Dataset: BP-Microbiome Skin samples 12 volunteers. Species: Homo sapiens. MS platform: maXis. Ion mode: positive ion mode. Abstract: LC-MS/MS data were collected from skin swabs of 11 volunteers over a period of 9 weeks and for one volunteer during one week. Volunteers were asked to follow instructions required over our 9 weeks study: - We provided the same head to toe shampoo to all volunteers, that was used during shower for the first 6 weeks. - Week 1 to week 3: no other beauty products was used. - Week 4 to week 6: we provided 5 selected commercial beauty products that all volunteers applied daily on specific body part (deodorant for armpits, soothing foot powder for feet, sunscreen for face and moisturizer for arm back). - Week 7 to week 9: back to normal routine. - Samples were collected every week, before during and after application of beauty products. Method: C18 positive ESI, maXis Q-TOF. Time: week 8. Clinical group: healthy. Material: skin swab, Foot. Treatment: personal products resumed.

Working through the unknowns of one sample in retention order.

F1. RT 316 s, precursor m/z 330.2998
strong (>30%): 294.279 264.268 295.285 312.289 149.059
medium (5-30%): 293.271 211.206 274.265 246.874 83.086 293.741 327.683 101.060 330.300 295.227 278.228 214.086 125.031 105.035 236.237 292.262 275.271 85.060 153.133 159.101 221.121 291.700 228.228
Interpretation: Ion formula probably C19H40NO3+.

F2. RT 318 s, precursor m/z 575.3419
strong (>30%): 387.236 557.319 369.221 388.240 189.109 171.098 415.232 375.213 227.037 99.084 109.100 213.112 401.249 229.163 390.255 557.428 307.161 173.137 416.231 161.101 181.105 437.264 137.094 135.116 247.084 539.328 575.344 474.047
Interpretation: Composition C29H51O11+; not identified further. A better scan would help confirm this. Much of the strong signal is not assigned to this ion.

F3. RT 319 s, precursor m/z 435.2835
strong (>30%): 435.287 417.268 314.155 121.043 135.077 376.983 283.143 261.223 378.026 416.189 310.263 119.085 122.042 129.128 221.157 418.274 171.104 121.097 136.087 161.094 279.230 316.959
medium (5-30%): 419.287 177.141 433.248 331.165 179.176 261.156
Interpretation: Ion formula probably C24H39N2O5+. A better scan would help confirm this.

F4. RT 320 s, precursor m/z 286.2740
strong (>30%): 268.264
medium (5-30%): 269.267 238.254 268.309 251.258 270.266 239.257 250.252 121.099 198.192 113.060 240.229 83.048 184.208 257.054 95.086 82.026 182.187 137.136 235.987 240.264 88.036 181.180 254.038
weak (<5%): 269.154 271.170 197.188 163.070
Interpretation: C17H36NO2+; most likely C17H35NO2 as [M+H]+. No structure assigned. Confidence 0.82.

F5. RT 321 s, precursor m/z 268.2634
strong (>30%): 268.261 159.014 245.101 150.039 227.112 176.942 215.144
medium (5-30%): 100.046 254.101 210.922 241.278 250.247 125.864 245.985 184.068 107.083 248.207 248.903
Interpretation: Ion formula probably C17H34NO+. A better scan would help confirm this. Much of the strong signal is not assigned to this ion.

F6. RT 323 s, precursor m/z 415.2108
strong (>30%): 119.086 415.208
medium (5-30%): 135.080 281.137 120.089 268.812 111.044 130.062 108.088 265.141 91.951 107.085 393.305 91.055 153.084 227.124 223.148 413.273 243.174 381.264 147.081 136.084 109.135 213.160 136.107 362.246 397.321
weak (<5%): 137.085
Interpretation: C24H31O6+; most likely C24H30O6 as [M+H]+. No structure assigned. Confidence 0.83.

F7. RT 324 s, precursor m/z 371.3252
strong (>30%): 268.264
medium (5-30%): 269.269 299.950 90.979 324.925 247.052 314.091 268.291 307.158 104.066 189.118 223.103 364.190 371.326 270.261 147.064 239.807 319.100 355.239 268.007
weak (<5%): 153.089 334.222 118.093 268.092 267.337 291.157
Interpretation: Ion formula probably C21H43N2O3+. A better scan would help confirm this.

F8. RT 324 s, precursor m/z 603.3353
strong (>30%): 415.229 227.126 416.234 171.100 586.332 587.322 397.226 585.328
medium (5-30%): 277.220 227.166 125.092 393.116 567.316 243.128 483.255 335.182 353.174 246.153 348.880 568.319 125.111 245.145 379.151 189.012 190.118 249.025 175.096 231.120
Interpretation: Ion formula probably C30H51O12+. A better scan would help confirm this.

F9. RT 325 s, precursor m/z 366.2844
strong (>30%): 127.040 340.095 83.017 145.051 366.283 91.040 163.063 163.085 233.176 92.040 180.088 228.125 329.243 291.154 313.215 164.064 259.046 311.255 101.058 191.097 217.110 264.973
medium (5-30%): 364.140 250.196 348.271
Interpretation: Ion formula probably C18H40NO6+.

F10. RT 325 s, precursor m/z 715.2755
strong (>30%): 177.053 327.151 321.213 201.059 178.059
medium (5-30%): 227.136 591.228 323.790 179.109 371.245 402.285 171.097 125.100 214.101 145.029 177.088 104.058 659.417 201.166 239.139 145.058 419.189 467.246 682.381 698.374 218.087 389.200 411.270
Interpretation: Composition C40H43O12+; not identified further. A better scan would help confirm this. Much of the strong signal is not assigned to this ion.

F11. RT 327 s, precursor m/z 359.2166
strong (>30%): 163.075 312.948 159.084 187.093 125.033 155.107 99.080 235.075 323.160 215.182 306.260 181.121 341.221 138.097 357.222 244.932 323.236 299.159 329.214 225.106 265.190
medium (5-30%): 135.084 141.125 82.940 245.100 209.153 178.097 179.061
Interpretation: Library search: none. Formula: undetermined. Fragments with one fitting formula: 155.107 C9H15O2+.

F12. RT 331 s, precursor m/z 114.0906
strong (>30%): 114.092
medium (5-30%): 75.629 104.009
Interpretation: Ion formula probably C6H12NO+. A better scan would help confirm this.

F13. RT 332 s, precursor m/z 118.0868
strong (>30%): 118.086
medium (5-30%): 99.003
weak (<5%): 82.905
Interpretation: Ion formula probably C5H12NO2+. A better scan would help confirm this.

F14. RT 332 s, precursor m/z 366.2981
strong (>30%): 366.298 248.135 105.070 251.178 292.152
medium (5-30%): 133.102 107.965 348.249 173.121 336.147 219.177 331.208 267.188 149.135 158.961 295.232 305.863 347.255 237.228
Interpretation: Composition C20H41NNaO3+; not identified further. This ion alone may not settle the call.

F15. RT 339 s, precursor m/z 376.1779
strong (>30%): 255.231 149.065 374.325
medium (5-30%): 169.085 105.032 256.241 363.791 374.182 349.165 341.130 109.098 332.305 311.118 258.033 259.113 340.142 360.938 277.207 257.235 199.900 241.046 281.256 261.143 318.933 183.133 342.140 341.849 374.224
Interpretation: Ion formula probably C20H26NO6+. A better scan would help confirm this. Much of the strong signal is not assigned to this ion.

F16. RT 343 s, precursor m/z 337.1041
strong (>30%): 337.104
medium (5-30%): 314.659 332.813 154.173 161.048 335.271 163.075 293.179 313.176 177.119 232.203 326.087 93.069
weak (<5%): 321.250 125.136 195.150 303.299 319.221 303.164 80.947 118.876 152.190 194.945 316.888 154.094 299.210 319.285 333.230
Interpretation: Ion formula probably C18H18NaO5+. This ion alone may not settle the call.

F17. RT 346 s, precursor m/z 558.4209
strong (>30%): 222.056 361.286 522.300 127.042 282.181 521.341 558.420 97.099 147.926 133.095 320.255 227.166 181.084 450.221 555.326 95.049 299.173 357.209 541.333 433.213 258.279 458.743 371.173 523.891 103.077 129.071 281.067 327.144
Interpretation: Ion formula probably C27H60NO10+. This ion alone may not settle the call. Much of the strong signal is not assigned to this ion.

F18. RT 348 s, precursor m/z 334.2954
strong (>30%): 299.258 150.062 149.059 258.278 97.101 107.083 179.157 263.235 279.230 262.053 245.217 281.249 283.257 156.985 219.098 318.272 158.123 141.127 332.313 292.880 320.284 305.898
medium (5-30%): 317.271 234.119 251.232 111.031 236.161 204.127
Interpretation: Ion formula probably C18H40NO4+. Much of the strong signal is not assigned to this ion.

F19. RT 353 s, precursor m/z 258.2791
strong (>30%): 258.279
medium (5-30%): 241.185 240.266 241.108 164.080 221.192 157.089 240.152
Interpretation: Ion formula probably C16H36NO+. A better scan would help confirm this.
